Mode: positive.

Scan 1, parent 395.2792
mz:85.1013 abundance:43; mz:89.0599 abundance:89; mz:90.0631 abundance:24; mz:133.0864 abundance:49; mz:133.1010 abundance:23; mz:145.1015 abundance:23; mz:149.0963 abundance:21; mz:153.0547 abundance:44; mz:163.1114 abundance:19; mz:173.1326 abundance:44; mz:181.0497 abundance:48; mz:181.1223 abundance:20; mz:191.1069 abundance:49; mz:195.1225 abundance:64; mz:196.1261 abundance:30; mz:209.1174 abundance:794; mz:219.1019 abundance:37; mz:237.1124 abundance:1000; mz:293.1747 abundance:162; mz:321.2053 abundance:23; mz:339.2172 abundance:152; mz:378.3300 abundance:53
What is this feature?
Ion C23H39O5+, likely [M+H]+ of C23H38O5; structure open. (p = 0.81). Observed at 653 s.
Peaks:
- m/z 85.1013 C6H13+
- m/z 153.0547 C8H9O3+
- m/z 173.1326 C13H17+
- m/z 181.0497 C9H9O4+
- m/z 191.1069 C12H15O2+
- m/z 195.1225 C8H19O5+
- m/z 209.1174 C12H17O3+
- m/z 237.1124 C13H17O4+
- m/z 293.1747 C17H25O4+
- m/z 339.2172 C19H31O5+ loss of C4H8

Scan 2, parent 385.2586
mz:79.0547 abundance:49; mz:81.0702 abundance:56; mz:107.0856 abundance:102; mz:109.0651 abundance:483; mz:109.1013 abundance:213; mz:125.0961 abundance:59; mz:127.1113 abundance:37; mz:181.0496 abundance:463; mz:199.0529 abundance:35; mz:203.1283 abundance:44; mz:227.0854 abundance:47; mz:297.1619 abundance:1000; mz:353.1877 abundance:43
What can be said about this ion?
Composition C21H37O6+; not identified further. This ion alone may not settle the call. (p = 0.96). Observed at 657 s.
Peaks:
- m/z 79.0547 C6H7+
- m/z 81.0702 C6H9+
- m/z 107.0856 C8H11+
- m/z 109.0651 C7H9O+
- m/z 109.1013 C8H13+
- m/z 125.0961 C8H13O+
- m/z 181.0496 C9H9O4+
- m/z 203.1283 C10H19O4+

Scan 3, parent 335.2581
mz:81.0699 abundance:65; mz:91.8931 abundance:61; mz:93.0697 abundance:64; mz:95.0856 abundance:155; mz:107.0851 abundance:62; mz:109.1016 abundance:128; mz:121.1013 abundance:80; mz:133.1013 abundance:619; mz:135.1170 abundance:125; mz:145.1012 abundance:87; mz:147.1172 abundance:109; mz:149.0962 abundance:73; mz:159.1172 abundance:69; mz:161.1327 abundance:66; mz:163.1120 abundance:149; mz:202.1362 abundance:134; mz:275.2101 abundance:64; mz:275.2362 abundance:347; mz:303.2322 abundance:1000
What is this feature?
Ion C21H35O3+, likely [M+H]+ of C21H34O3; structure open. (p = 0.84). Observed at 657 s.
Peaks:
- m/z 81.0699 C6H9+
- m/z 93.0697 C7H9+
- m/z 95.0856 C7H11+
- m/z 107.0851 C8H11+
- m/z 109.1016 C8H13+
- m/z 121.1013 C9H13+
- m/z 133.1013 C10H13+
- m/z 135.1170 C10H15+
- m/z 145.1012 C11H13+
- m/z 147.1172 C11H15+
- m/z 149.0962 C10H13O+
- m/z 159.1172 C12H15+
- m/z 161.1327 C12H17+
- m/z 163.1120 C11H15O+
- m/z 202.1362 C14H18O+•
- m/z 303.2322 C20H31O2+ loss of CH4O

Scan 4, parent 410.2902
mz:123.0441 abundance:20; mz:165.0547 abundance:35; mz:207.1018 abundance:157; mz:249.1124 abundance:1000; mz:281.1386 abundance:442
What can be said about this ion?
Ranked ion formulas (unconfirmed): C23H40NO5+ (score 0.14, explains 58%). Observed at 658 s.

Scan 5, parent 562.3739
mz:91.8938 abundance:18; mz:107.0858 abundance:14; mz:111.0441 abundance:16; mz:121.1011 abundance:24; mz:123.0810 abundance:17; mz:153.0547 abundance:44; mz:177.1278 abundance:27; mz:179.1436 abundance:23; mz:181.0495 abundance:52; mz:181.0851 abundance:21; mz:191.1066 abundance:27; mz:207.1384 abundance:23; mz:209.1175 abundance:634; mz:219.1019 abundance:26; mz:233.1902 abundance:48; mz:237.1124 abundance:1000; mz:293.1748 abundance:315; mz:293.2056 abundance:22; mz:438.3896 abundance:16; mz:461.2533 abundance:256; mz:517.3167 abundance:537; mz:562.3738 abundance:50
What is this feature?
Precursor loses C2H7N to 517.3167. Ranked ion formulas (unconfirmed): C32H52NO7+ (score 0.85, explains 91%). If C32H52NO7+: main product ions: 517.3167 C30H45O7+, 461.2533 C26H37O7+, 293.1748 C17H25O4+, 237.1124 C13H17O4+, 233.1902 C16H25O+, 209.1175 C12H17O3+, 181.0495 C9H9O4+, 153.0547 C8H9O3+. Observed at 659 s.

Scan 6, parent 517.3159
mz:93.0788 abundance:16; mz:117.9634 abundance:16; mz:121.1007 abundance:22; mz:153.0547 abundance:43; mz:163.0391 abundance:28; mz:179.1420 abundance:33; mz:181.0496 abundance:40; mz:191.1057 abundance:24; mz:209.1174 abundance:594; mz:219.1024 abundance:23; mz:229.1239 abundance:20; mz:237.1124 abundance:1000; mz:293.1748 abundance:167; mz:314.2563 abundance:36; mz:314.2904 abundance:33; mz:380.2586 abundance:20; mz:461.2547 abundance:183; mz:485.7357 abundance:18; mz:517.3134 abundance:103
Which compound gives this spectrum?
Ion C30H45O7+, likely [M+H]+ of C30H44O7; structure open. (p = 0.71). Observed at 659 s.
Peaks:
- m/z 153.0547 C8H9O3+
- m/z 209.1174 C12H17O3+
- m/z 237.1124 C13H17O4+
- m/z 293.1748 C17H25O4+
- m/z 461.2547 C26H37O7+ loss of C4H8
- m/z 517.3134 C30H45O7+ precursor

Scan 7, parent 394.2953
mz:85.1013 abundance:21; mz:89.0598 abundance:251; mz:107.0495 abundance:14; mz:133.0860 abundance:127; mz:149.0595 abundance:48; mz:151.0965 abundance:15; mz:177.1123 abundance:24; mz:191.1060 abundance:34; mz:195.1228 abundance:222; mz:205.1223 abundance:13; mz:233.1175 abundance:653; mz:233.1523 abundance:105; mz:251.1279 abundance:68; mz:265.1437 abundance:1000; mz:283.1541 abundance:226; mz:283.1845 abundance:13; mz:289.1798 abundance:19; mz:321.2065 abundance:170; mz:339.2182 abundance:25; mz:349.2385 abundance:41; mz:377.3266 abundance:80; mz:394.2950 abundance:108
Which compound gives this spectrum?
Tentative composition C23H40NO4+. (p = 0.55). Observed at 661 s.
Peaks:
- m/z 149.0595 C9H9O2+
- m/z 251.1279 C14H19O4+
- m/z 265.1437 C15H21O4+
- m/z 321.2065 C19H29O4+ loss of C4H11N
- m/z 349.2385 C21H33O4+ loss of C2H7N
- m/z 394.2950 C23H40NO4+ precursor

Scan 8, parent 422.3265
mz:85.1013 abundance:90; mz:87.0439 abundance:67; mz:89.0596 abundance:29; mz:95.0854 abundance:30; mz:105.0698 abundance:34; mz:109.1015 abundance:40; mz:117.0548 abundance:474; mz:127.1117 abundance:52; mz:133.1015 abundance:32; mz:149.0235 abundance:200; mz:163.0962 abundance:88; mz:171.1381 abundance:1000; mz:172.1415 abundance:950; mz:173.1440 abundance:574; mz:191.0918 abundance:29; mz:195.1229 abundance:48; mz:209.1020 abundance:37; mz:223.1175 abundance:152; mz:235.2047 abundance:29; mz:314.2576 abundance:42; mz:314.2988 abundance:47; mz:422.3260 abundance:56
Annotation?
Composition C25H44NO4+; not identified further. This scan alone may not settle the call. Much of the strong signal is not assigned to this ion. Observed at 662 s.

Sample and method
Source given for the study: Ocean Environmental Samples
Acquired on: Q Exactive
Study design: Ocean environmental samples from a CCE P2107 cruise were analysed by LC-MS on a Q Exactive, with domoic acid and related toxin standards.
Setting: ocean, CCE P2107 cruise
Method: Q Exactive
Data set: 220420 CCEP2107JA EnvMetabOrbi
